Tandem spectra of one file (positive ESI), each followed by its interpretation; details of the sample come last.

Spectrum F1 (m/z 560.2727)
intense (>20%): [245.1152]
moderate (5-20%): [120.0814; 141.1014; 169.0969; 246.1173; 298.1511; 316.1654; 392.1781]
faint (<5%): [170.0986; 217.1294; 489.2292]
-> Likely CC(N)C(=O)N1CCCC1C(=O)NC(Cc1ccccc1)C(=O)N1CCCC1C(=O)NC(CCC(=O)O)C(=O)O or a close isomer (C27H37N5O8, [M+H]+). Confidence 0.78. Elutes at 2.4 min.
Ranked candidates for C27H37N5O8 [M+H]+: CC(N)C(=O)N1CCCC1C(=O)NC(Cc1ccccc1)C(=O)N1CCCC1C(=O)NC(CCC(=O)O)C(=O)O (0.78); other (0.22)
Peaks: 316.1654: C17H22N3O3+; 217.1294: C8H17N4O3+; 169.0969: C8H13N2O2+; 141.1014: C7H13N2O+; 120.0814: C8H10N+

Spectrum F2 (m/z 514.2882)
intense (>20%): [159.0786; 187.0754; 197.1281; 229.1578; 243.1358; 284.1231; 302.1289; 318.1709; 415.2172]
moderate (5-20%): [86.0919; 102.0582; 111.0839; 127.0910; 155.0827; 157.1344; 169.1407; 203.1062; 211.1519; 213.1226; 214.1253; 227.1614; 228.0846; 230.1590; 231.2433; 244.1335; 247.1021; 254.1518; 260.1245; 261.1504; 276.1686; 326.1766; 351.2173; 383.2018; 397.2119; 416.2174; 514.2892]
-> Ion C23H40N5O8+, likely [M+H]+ of C23H39N5O8; structure open. A better scan would help confirm this. Confidence 0.90. Elutes at 2.4 min.
Peaks: 514.2892: precursor; 415.2172: C18H31N4O7+ (loss of C5H9NO); 326.1766: C20H24NO3+; 318.1709: C18H24NO4+; 302.1289: C7H20N5O8+; 261.1504: C16H21O3+; 260.1245: C10H18N3O5+; 247.1021: C8H15N4O5+; 244.1335: C15H18NO2+; 231.2433: C13H31N2O+; 229.1578: C16H21O+; 227.1614: C13H23O3+; 213.1226: C10H17N2O3+; 203.1062: C13H15O2+; 197.1281: C10H17N2O2+; 187.0754: C12H11O2+; 157.1344: C8H17N2O+; 155.0827: C7H11N2O2+

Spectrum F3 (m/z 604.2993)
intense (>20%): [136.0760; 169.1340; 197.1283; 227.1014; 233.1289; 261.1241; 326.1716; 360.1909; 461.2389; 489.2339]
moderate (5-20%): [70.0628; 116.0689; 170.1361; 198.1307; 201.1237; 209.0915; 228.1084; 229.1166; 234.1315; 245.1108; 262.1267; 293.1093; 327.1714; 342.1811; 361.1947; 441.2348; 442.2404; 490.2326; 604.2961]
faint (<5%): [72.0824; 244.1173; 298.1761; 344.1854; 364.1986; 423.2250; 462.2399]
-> Likely beta-casochemotide-1, CC(C)C(NC(=O)C1CCCN1C(=O)C(N)Cc1ccc(O)cc1)C(=O)NC(CCC(=O)O)C(=O)N1CCCC1C(=O)O or a close isomer (C29H41N5O9, [M+H]+). Confidence 0.74. Elutes at 2.3 min.
Ranked candidates for C29H41N5O9 [M+H]+: beta-casochemotide-1, CC(C)C(NC(=O)C1CCCN1C(=O)C(N)Cc1ccc(O)cc1)C(=O)NC(CCC(=O)O)C(=O)N1CCCC1C(=O)O (0.74); other (0.26)
Peaks: 604.2961: precursor; 489.2339: C24H33N4O7+; 298.1761: C14H24N3O4+; 261.1241: C14H17N2O3+; 233.1289: C13H17N2O2+; 227.1014: C10H15N2O4+; 209.0915: C10H13N2O3+; 201.1237: C9H17N2O3+; 197.1283: C10H17N2O2+; 169.1340: C9H17N2O+; 136.0760: C8H10NO+

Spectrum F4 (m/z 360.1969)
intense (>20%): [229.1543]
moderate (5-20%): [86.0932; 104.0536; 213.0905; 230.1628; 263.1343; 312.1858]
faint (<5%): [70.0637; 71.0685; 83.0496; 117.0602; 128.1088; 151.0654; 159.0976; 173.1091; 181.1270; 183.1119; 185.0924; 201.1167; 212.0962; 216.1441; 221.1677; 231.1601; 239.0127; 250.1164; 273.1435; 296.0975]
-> Tentative composition C16H30N3O4S+. Confidence 0.58. Elutes at 2.5 min.
Ranked candidates for C16H29N3O4S [M+H]+: Met-Pro-Ile, CCC(C)C(NC(=O)C1CCCN1C(=O)C(N)CCSC)C(=O)O (0.33); CSCCC(N)C(=O)N1CCC(C(=O)NC(C(=O)O)C(C)C)CC1 (0.07); Met-Pro-Leu, CSCCC(N)C(=O)N1CCCC1C(=O)NC(CC(C)C)C(=O)O (0.04); Met-Ile-Pro, CCC(C)C(NC(=O)C(N)CCSC)C(=O)N1CCCC1C(=O)O (0.04); other (0.52)
Peaks: 229.1543: C11H21N2O3+; 213.0905: C6H17N2O4S+; 212.0962: C7H18NO4S+; 183.1119: C9H15N2O2+; 128.1088: C7H14NO+; 104.0536: C4H10NS+; 70.0637: C4H8N+

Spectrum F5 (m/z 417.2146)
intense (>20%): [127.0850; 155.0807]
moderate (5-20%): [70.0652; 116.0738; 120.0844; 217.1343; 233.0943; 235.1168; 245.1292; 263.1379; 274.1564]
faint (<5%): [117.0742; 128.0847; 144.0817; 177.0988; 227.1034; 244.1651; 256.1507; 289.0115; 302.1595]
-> Tentative composition C21H29N4O5+. Confidence 0.58. Elutes at 2.5 min.
Ranked candidates for C21H28N4O5 [M+H]+: NCC(=O)N1CCCC1C(=O)NC(Cc1ccccc1)C(=O)N1CCCC1C(=O)O (in silico) (0.06); NCC(=O)N1CCCC1C(=O)N1CCCC1C(=O)NC(Cc1ccccc1)C(=O)O (in silico) (0.05); other (0.89)
Peaks: 245.1292: C14H17N2O2+; 244.1651: C11H22N3O3+; 233.0943: C12H13N2O3+; 217.1343: C13H17N2O+; 155.0807: C7H11N2O2+; 127.0850: C6H11N2O+; 70.0652: C4H8N+

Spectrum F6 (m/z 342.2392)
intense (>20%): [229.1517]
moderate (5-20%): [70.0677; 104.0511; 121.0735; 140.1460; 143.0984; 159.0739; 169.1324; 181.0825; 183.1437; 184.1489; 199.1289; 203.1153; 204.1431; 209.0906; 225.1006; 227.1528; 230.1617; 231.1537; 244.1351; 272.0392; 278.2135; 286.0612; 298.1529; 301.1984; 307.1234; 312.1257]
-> Tentative composition C17H32N3O4+. Much of the strong signal is not assigned to this ion. Elutes at 2.6 min.

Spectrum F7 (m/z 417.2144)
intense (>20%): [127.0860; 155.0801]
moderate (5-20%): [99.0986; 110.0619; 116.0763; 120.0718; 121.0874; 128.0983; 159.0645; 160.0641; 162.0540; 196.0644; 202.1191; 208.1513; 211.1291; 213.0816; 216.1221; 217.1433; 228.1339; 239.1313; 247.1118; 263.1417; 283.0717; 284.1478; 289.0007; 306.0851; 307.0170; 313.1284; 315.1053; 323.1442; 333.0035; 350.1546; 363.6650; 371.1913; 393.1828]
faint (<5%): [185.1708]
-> Ion C21H29N4O5+, likely [M+H]+ of C21H28N4O5; structure open. A better scan would help confirm this. Confidence 0.89. Elutes at 2.5 min.
Ranked candidates for C21H28N4O5 [M+H]+: NCC(=O)N1CCCC1C(=O)NC(Cc1ccccc1)C(=O)N1CCCC1C(=O)O (in silico) (0.12); other (0.88)
Peaks: 315.1053: C15H15N4O4+; 313.1284: C16H17N4O3+; 284.1478: C14H22NO5+; 247.1118: C18H15O+; 239.1313: C14H15N4+; 228.1339: C10H18N3O3+; 216.1221: C10H18NO4+; 211.1291: C7H19N2O5+; 202.1191: C8H16N3O3+; 162.0540: C9H8NO2+; 159.0645: C7H11O4+; 155.0801: C7H11N2O2+; 127.0860: C6H11N2O+; 121.0874: C5H13O3+; 110.0619: C6H8NO+

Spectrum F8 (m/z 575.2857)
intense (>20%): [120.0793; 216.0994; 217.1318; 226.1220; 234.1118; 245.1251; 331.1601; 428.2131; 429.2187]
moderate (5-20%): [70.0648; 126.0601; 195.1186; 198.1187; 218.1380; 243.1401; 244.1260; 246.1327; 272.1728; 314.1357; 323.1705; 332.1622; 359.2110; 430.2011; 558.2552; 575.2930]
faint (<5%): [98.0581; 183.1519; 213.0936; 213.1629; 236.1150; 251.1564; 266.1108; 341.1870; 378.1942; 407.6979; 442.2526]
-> Likely NC(=O)CCC(NC(=O)C1CCCN1C(=O)C1CCCN1C(=O)C(N)Cc1ccccc1)C(=O)NC(CO)C(=O)O or a close isomer (C27H38N6O8, [M+H]+). Confidence 0.74. Elutes at 2.3 min.
Ranked candidates for C27H38N6O8 [M+H]+: NC(=O)CCC(NC(=O)C1CCCN1C(=O)C1CCCN1C(=O)C(N)Cc1ccccc1)C(=O)NC(CO)C(=O)O (0.74); other (0.26)
Peaks: 558.2552: C27H36N5O8+ (loss of NH3); 442.2526: C21H36N3O7+; 245.1251: C9H17N4O4+; 244.1260: C5H18N5O6+; 234.1118: C13H16NO3+; 226.1220: C15H16NO+; 213.1629: C16H21+; 120.0793: C8H10N+; 70.0648: C4H8N+

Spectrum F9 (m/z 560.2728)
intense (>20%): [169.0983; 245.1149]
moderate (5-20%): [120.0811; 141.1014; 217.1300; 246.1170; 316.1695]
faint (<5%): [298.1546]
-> Likely CC(N)C(=O)N1CCCC1C(=O)NC(Cc1ccccc1)C(=O)N1CCCC1C(=O)NC(CCC(=O)O)C(=O)O or a close isomer (C27H37N5O8, [M+H]+). Class: Polypeptides. Confidence 0.77. Elutes at 2.4 min.
Ranked candidates for C27H37N5O8 [M+H]+: CC(N)C(=O)N1CCCC1C(=O)NC(Cc1ccccc1)C(=O)N1CCCC1C(=O)NC(CCC(=O)O)C(=O)O (0.77); other (0.23)
Peaks: 298.1546: C17H20N3O2+; 217.1300: C8H17N4O3+; 169.0983: C8H13N2O2+; 141.1014: C7H13N2O+; 120.0811: C8H10N+

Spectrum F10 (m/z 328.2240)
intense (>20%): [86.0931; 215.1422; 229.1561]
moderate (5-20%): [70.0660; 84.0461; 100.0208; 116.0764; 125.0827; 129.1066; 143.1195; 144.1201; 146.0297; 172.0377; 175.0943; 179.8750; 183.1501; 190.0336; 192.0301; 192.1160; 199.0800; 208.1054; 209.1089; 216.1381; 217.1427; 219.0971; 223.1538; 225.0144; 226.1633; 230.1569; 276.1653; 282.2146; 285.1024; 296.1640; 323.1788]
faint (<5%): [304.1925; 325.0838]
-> Tentative composition C16H30N3O4+. Confidence 0.83. Elutes at 2.3 min.
Ranked candidates for C16H29N3O4 [M+H]+: Ile-Pro-Val, CCC(C)C(N)C(=O)N1CCCC1C(=O)NC(C(=O)O)C(C)C (0.15); CCC(C)C(NC(=O)C1CCCN1C(=O)C(N)C(C)C)C(=O)O (0.10); Leu-Pro-Val, CC(C)CC(N)C(=O)N1CCCC1C(=O)NC(C(=O)O)C(C)C (0.06); Diprotin B, CC(C)CC(NC(=O)C1CCCN1C(=O)C(N)C(C)C)C(=O)O (0.04); other (0.65)
Peaks: 282.2146: C15H28N3O2+ (loss of CH2O2); 229.1561: C11H21N2O3+ (loss of C5H9NO); 216.1381: C14H18NO+; 215.1422: C15H19O+; 183.1501: C10H19N2O+; 172.0377: C10H6NO2+; 143.1195: C7H15N2O+; 84.0461: C4H6NO+; 70.0660: C4H8N+

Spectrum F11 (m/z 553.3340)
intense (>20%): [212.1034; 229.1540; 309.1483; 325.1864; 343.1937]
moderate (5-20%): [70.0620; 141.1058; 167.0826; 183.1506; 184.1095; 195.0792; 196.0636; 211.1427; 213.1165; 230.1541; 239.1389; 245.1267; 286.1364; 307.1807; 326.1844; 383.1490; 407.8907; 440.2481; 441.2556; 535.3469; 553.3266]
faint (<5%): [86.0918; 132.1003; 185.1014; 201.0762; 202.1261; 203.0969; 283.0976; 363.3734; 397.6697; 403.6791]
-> Tentative composition C26H45N6O7+. A better scan would help confirm this. Confidence 0.55. Elutes at 2.5 min.
Ranked candidates for C26H44N6O7 [M+H]+: CC(C)CC(N)C(=O)N1CCCC1C(=O)NC(C(=O)N1CCCC1C(=O)NC(CCC(N)=O)C(=O)O)C(C)C (0.22); CCC(C)C(N)C(=O)N1CCCC1C(=O)NC(C(=O)N1CCCC1C(=O)NC(CCC(N)=O)C(=O)O)C(C)C (in silico) (0.03); other (0.75)
Peaks: 440.2481: C20H34N5O6+; 326.1844: C14H24N5O4+; 309.1483: C9H21N6O6+; 239.1389: C12H19N2O3+; 230.1541: C15H20NO+; 229.1540: C11H21N2O3+; 212.1034: C9H14N3O3+; 195.0792: C14H11O+; 183.1506: C10H19N2O+; 167.0826: C8H11N2O2+

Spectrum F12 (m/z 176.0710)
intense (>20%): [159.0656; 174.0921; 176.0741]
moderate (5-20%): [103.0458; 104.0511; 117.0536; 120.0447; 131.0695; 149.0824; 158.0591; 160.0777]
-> Composition C10H10NO2+; not identified further. A better scan would help confirm this. Much of the strong signal is not assigned to this ion. Elutes at 2.4 min.

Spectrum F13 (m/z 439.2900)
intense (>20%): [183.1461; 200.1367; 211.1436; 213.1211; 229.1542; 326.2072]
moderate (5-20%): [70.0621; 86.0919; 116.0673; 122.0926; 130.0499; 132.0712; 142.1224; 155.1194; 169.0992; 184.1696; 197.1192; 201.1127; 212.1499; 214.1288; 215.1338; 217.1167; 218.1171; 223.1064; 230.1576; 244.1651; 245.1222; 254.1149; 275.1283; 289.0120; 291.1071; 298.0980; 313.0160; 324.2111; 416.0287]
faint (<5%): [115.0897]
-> Tentative composition C22H39N4O5+. Confidence 0.57. Elutes at 2.4 min.
Ranked candidates for C22H38N4O5 [M+H]+: CC(C)CC(N)C(=O)N1CCCC1C(=O)N1CCCC1C(=O)NC(CC(C)C)C(=O)O (0.06); CCC(C)C(N)C(=O)N1CCCC1C(=O)N1CCCC1C(=O)NC(C(=O)O)C(C)CC (in silico) (0.04); other (0.90)
Peaks: 326.2072: C16H28N3O4+; 254.1149: C11H16N3O4+; 245.1222: C9H17N4O4+; 244.1651: C11H22N3O3+; 229.1542: C11H21N2O3+; 223.1064: C11H15N2O3+; 218.1171: C13H16NO2+; 217.1167: C9H17N2O4+; 211.1436: C11H19N2O2+; 184.1696: C11H22NO+; 169.0992: C13H13+; 155.1194: C8H15N2O+; 142.1224: C8H16NO+; 130.0499: C5H8NO3+; 122.0926: C3H12N3O2+

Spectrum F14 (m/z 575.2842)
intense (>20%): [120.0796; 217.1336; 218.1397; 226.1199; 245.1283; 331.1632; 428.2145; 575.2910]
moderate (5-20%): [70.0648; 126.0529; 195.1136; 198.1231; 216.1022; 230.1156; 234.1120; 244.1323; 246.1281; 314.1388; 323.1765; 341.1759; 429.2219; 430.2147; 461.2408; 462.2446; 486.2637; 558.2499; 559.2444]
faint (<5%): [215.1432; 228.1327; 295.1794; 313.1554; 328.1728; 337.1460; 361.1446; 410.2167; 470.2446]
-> Likely NC(=O)CCC(NC(=O)C1CCCN1C(=O)C1CCCN1C(=O)C(N)Cc1ccccc1)C(=O)NC(CO)C(=O)O or a close isomer (C27H38N6O8, [M+H]+). Confidence 0.74. Elutes at 2.4 min.
Ranked candidates for C27H38N6O8 [M+H]+: NC(=O)CCC(NC(=O)C1CCCN1C(=O)C1CCCN1C(=O)C(N)Cc1ccccc1)C(=O)NC(CO)C(=O)O (0.74); other (0.26)
Peaks: 559.2444: C26H35N6O8+ (loss of CH4); 558.2499: C27H36N5O8+ (loss of NH3); 486.2637: C26H36N3O6+ (loss of CH3N3O2); 246.1281: C18H16N+; 245.1283: C14H17N2O2+; 244.1323: C15H18NO2+; 234.1120: C13H16NO3+; 217.1336: C13H17N2O+; 216.1022: C13H14NO2+; 198.1231: C9H16N3O2+; 195.1136: C10H15N2O2+; 120.0796: C8H10N+; 70.0648: C4H8N+

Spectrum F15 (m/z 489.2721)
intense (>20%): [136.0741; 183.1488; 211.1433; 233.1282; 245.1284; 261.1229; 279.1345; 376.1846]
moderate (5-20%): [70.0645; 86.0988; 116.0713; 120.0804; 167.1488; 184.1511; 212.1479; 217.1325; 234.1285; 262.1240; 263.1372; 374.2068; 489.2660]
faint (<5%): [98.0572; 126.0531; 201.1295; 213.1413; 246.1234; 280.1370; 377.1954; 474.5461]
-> Tentatively CC(C)CC(N)C(=O)N1CCCC1C(=O)NC(Cc1ccc(O)cc1)C(=O)N1CCCC1C(=O)O or a related isomer (C25H36N4O6, [M+H]+). A better scan would help confirm this. Confidence 0.51. Elutes at 2.5 min.
Ranked candidates for C25H36N4O6 [M+H]+: CC(C)CC(N)C(=O)N1CCCC1C(=O)NC(Cc1ccc(O)cc1)C(=O)N1CCCC1C(=O)O (0.27); CCC(C)C(N)C(=O)N1CCCC1C(=O)NC(Cc1ccc(O)cc1)C(=O)N1CCCC1C(=O)O (in silico) (0.04); other (0.69)
Peaks: 489.2660: precursor; 376.1846: C19H26N3O5+; 374.2068: C20H28N3O4+; 279.1345: C14H19N2O4+; 261.1229: C14H17N2O3+; 246.1234: C13H16N3O2+; 245.1284: C14H17N2O2+; 234.1285: C17H16N+; 233.1282: C13H17N2O2+; 217.1325: C13H17N2O+; 211.1433: C11H19N2O2+; 183.1488: C10H19N2O+; 120.0804: C8H10N+; 116.0713: C5H10NO2+; 70.0645: C4H8N+

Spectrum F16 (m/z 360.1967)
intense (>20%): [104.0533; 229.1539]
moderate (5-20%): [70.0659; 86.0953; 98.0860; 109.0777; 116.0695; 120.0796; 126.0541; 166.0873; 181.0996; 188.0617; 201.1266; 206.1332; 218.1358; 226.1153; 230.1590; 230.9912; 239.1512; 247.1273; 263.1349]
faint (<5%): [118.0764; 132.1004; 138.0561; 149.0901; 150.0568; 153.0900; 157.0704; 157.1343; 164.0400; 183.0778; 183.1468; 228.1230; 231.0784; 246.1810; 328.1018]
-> Tentative composition C16H30N3O4S+. Confidence 0.58. Elutes at 2.3 min.
Ranked candidates for C16H29N3O4S [M+H]+: Met-Pro-Ile, CCC(C)C(NC(=O)C1CCCN1C(=O)C(N)CCSC)C(=O)O (0.21); Met-Ile-Pro, CCC(C)C(NC(=O)C(N)CCSC)C(=O)N1CCCC1C(=O)O (0.10); CSCCC(N)C(=O)N1CCC(C(=O)NC(C(=O)O)C(C)C)CC1 (0.07); Met-Pro-Leu, CSCCC(N)C(=O)N1CCCC1C(=O)NC(CC(C)C)C(=O)O (0.07); Met-Leu-Pro, CSCCC(N)C(=O)NC(CC(C)C)C(=O)N1CCCC1C(=O)O (0.04); other (0.51)
Peaks: 247.1273: C14H19N2S+; 246.1810: C11H24N3O3+; 231.0784: C9H15N2O3S+; 229.1539: C11H21N2O3+; 228.1230: C11H18NO4+; 206.1332: C8H20N3OS+; 201.1266: C14H17O+; 166.0873: C9H12NO2+; 157.1343: C8H17N2O+; 153.0900: C9H13O2+; 149.0901: C5H13N2O3+; 132.1004: C6H14NO2+; 126.0541: C6H8NO2+; 120.0796: C8H10N+; 116.0695: C5H10NO2+; 109.0777: C6H9N2+; 104.0533: C4H10NS+; 86.0953: C5H12N+; 70.0659: C4H8N+

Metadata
Organism or sample type: Pseudomonas aeruginosa
Mass spectrometer: microTOF LC
Extract: ethyl acetate/methanol
Strain: PA14
Genotype: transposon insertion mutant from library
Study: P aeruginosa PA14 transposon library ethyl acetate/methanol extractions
Keywords: proteomics
